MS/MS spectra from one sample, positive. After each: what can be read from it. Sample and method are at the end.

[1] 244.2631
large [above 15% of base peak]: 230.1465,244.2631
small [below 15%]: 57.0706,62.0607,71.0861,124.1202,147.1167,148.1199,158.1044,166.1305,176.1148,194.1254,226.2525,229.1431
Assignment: Ion C15H34NO+, likely [M+H]+ of C15H33NO; structure open. Retention time: 473 s.

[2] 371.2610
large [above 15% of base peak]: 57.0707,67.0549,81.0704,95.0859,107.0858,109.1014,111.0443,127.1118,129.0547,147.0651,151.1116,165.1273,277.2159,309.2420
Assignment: Small ions: 165.1273 C11H17O+, 151.1116 C10H15O+, 129.0547 C6H9O3+, 127.1118 C8H15O+, 111.0443 C6H7O2+, 109.1014 C8H13+, 107.0858 C8H11+, 95.0859 C7H11+, 81.0704 C6H9+. Formula: undetermined. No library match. Retention time: 475 s.

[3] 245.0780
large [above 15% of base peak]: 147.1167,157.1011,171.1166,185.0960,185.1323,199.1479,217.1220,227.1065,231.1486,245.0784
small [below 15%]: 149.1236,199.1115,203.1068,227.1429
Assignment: Ion C12H14NaO4+, likely [M+Na]+ of C12H14O4; structure open. Retention time: 477 s.

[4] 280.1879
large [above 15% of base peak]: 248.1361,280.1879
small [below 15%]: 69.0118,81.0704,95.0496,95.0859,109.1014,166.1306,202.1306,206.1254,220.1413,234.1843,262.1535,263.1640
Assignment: Ion formula C14H27NNaO3+; adduct and structure open. Another ion of the same compound would help confirm this. Retention time: 490 s.

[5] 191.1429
large [above 15% of base peak]: 191.1429 [C13H19O+ (precursor)]
small [below 15%]: 81.0704 [C6H9+ (loss of C7H10O)],95.0859 [C7H11+ (loss of C6H8O)],107.0858 [C8H11+ (loss of C5H8O)],121.0649 [C8H9O+ (loss of C5H10)],121.1013 [C9H13+ (loss of C4H6O)],131.0856 [C10H11+ (loss of C3H8O)],133.1011 [C10H13+ (loss of C3H6O)],135.0805 [C9H11O+ (loss of C4H8)],135.1168 [C10H15+ (loss of C3H4O)],145.1011 [C11H13+ (loss of C2H6O)],149.0960 [C10H13O+ (loss of C3H6)],173.0960,173.1324 [C13H17+ (loss of H2O)]
Assignment: Ion formula C13H19O+; adduct and structure open. Confidence 1.00. Retention time: 497 s.

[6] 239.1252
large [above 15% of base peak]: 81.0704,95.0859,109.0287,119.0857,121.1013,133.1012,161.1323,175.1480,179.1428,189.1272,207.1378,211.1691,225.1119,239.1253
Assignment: Tentative composition C11H20NaO4+. Retention time: 498 s.

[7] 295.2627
large [above 15% of base peak]: 57.0706 [C4H9+],67.0549 [C5H7+],69.0705 [C5H9+],81.0704 [C6H9+],83.0860 [C6H11+],95.0859 [C7H11+],97.1016 [C7H13+ (loss of C12H22O2)],109.1014 [C8H13+ (loss of C11H22O2)],121.1013 [C9H13+ (loss of C10H22O2)],123.1169 [C9H15+ (loss of C10H20O2)],133.1011 [C10H13+ (loss of C9H22O2)],161.1323 [C12H17+ (loss of C7H18O2)],245.2261 [C18H29+ (loss of CH6O2)],263.2366 [C18H31O+ (loss of CH4O)]
Assignment: A weak lead: FA 18:1;O methyl ester, C19H36O3, [M+H-H2O]+. Confidence 0.66. Retention time: 501 s.

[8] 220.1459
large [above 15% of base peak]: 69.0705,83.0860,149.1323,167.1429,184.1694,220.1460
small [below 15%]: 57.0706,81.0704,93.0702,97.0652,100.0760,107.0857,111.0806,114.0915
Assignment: Losses from the precursor: HCl to 184.1694. Small ions: 114.0915 C6H12NO+, 111.0806 C7H11O+, 107.0857 C8H11+, 100.0760 C5H10NO+, 97.0652 C6H9O+, 93.0702 C7H9+, 83.0860 C6H11+, 81.0704 C6H9+, 69.0705 C5H9+. Formula: undetermined. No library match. Retention time: 505 s.

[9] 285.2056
large [above 15% of base peak]: 81.0704 [C6H9+],93.0703 [C7H9+ (loss of C9H20O4)],95.0859 [C7H11+ (loss of C9H18O4)],109.1014 [C8H13+ (loss of C8H16O4)],119.0856 [C9H11+ (loss of C7H18O4)],133.1011 [C10H13+ (loss of C6H16O4)],175.1480 [C13H19+ (loss of C3H10O4)],189.1636 [C14H21+ (loss of C2H8O4)],203.1429 [C14H19O+ (loss of C2H10O3)],221.1534 [C14H21O2+ (loss of C2H8O2)],229.0857,249.1846 [C16H25O2+ (loss of 2 H2O)],253.1794 [C15H25O3+ (loss of CH4O)],267.1375
Assignment: Ion C16H29O4+, likely [M+H]+ of C16H28O4; structure open. Confidence 0.89. Retention time: 514 s.

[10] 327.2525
large [above 15% of base peak]: 57.0706 [C4H9+],67.0549 [C5H7+],69.0705 [C5H9+],81.0704 [C6H9+],93.0703 [C7H9+],95.0859 [C7H11+],98.9845,109.1014 [C8H13+],113.0963 [C7H13O+],121.1013 [C9H13+],127.1118 [C8H15O+],139.1116 [C9H15O+ (loss of C10H20O3)],277.2158,327.2523 [C19H35O4+ (precursor)]
Assignment: A weak lead: MG 16:1;O, C19H36O5, [M+H-H2O]+. Confidence 0.53. Retention time: 514 s.

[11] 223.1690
large [above 15% of base peak]: 95.0859 [C7H11+ (loss of C7H12O2)],107.0858 [C8H11+ (loss of C6H12O2)],121.1013 [C9H13+ (loss of C5H10O2)],135.0804 [C9H11O+ (loss of C5H12O)],135.1167 [C10H15+ (loss of C4H8O2)],145.1010 [C11H13+ (loss of C3H10O2)],149.0232,153.0544,153.1272 [C10H17O+ (loss of C4H6O)],163.1115 [C11H15O+ (loss of C3H8O)],191.1065,191.1428 [C13H19O+ (loss of CH4O)],205.1584 [C14H21O+ (loss of H2O)],223.1689 [C14H23O2+ (precursor)]
Assignment: Ion formula C14H23O2+; adduct and structure open. Confidence 0.99. Retention time: 514 s.

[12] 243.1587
large [above 15% of base peak]: 95.0859 [C7H11+ (loss of C6H12O4)],161.1323 [C12H17+ (loss of CH6O4)],179.1429 [C12H19O+ (loss of CH2O2 + H2O)],189.1272 [C13H17O+ (loss of 3 H2O)],243.1588 [C13H23O4+ (precursor)]
small [below 15%]: 81.0704 [C6H9+ (loss of C7H14O4)],83.0860 [C6H11+ (loss of C7H12O4)],119.0857 [C9H11+ (loss of C4H12O4)],123.0805 [C8H11O+ (loss of C5H12O3)],133.1011 [C10H13+ (loss of C3H10O4)],137.1324 [C10H17+ (loss of C3H6O4)],147.1166 [C11H15+ (loss of C2H8O4)],171.1167 [C13H15+ (loss of H8O4)],207.1377 [C13H19O2+ (loss of 2 H2O)]
Assignment: Ion C13H23O4+, likely [M+H]+ of C13H22O4; structure open. Class: Fatty Acyls. Confidence 0.96. Retention time: 516 s.

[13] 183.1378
large [above 15% of base peak]: 57.0343 [C3H5O+ (loss of C8H14O)],67.0549 [C5H7+ (loss of C6H12O2)],71.0497 [C4H7O+ (loss of C7H12O)],81.0704 [C6H9+ (loss of C5H10O2)],95.0859 [C7H11+ (loss of C4H8O2)],105.0338,113.9639,137.1324 [C10H17+ (loss of CH2O2)],165.1272 [C11H17O+ (loss of H2O)],183.1377 [C11H19O2+ (precursor)]
small [below 15%]: 69.0705 [C5H9+ (loss of C6H10O2)],123.0805 [C8H11O+ (loss of C3H8O)],131.9742,147.1167 [C11H15+ (loss of 2 H2O)]
Assignment: Ion C11H19O2+, likely [M+H]+ of C11H18O2; structure open. Confidence 0.88. Retention time: 518 s.

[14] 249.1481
large [above 15% of base peak]: 121.1013 [C9H13+ (loss of C6H8O3)],179.0701 [C10H11O3+ (loss of C5H10)],231.1376 [C15H19O2+ (loss of H2O)],249.1482 [C15H21O3+ (precursor)]
small [below 15%]: 81.0704 [C6H9+ (loss of C9H12O3)],95.0859 [C7H11+ (loss of C8H10O3)],113.0235 [C5H5O3+ (loss of C10H16)],137.1324 [C10H17+ (loss of C5H4O3)],151.0753,175.0753 [C11H11O2+ (loss of C4H10O)],189.1271 [C13H17O+ (loss of C2H4O2)],193.0857 [C11H13O3+ (loss of C4H8)],203.1429 [C14H19O+ (loss of CH2O2)],213.1272 [C15H17O+ (loss of 2 H2O)]
Assignment: Ion C15H21O3+, likely [M+H]+ of C15H20O3; structure open. Confidence 0.77. Retention time: 531 s.

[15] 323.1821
large [above 15% of base peak]: 81.0704 [C6H9+],121.1013 [C9H13+],305.2107,323.1819 [C16H28NaO5+ (precursor)]
small [below 15%]: 69.0705 [C5H9+],93.0702 [C7H9+],95.0859 [C7H11+],107.0858 [C8H11+],109.0650 [C7H9O+],109.1014 [C8H13+],119.0856 [C9H11+],137.0960 [C9H13O+ (loss of C7H15NaO4)],273.1848,291.1955
Assignment: Ion C16H28NaO5+, likely [M+Na]+ of C16H28O5; structure open. Another ion of the same compound would help confirm this. Confidence 0.79. Retention time: 532 s.

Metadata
Source given for the study: environmental samples
MS platform: QExactive+
Preparation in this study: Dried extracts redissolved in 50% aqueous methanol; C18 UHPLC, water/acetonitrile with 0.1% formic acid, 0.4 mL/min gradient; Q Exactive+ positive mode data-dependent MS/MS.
Run details: treatment: DOM plus high algal extract (45 ug); material: seawater DOM extract (SPE PPL) mixed with algal extract
Project: DOM LCMS Interlab Ring Trial - Lab 9
Keywords: Interlab DOM LCMS ring trial
